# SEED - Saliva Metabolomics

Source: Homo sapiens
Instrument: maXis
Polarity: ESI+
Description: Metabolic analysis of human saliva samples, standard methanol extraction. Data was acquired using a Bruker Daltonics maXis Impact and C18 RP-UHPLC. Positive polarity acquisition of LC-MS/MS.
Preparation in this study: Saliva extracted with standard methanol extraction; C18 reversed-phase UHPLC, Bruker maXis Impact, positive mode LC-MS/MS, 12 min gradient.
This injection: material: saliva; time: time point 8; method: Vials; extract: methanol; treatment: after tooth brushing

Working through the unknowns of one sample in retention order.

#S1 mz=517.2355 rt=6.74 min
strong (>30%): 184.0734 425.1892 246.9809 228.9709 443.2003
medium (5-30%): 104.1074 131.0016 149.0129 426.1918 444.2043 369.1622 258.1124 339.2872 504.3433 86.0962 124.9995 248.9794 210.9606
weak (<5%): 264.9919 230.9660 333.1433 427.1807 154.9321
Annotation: By mass alone: 104.1074 C5H14NO+, 86.0962 C5H12N+. Possible markers: 104.1074 (choline).

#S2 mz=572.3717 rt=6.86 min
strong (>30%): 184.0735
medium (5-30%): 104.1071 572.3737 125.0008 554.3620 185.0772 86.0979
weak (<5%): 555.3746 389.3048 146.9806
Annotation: Tentatively the lipid LPC 22:4 (C30H54NO7P, [M+H]+). Estimated probability 0.53.
Peaks: 572.3737: C30H55NO7P+ precursor | 554.3620: C30H53NO6P+ | 184.0735: C5H15NO4P+ | 125.0008: C2H6O4P+ | 104.1071: C5H14NO+

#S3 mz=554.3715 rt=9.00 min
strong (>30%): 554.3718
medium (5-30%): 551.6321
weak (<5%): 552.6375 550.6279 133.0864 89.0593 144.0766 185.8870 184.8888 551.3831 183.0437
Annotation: By mass alone: 144.0766 C5H10N3O2+, 133.0864 C6H13O3+, 89.0593 C4H9O2+.

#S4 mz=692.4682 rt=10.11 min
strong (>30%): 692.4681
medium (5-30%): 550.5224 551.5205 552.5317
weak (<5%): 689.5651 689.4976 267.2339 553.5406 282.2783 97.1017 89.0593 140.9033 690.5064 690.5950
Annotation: By mass alone: 97.1017 C7H13+, 89.0593 C4H9O2+.

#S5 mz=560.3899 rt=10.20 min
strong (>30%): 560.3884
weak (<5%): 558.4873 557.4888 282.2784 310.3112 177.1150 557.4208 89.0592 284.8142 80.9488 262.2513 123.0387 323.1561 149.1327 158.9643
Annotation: By mass alone: 149.1327 C11H17+, 89.0592 C4H9O2+. Possible markers: 89.0592 (polyethylene glycol unit).

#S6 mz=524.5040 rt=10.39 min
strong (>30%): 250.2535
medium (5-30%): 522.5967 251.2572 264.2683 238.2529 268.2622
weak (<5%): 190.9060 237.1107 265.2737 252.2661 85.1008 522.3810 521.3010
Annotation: Ion formula probably C33H66NO3+. This spectrum alone may not be enough to confirm it. Estimated probability 0.63.
Peaks: 264.2683: C18H34N+ | 250.2535: C17H32N+ | 238.2529: C16H32N+
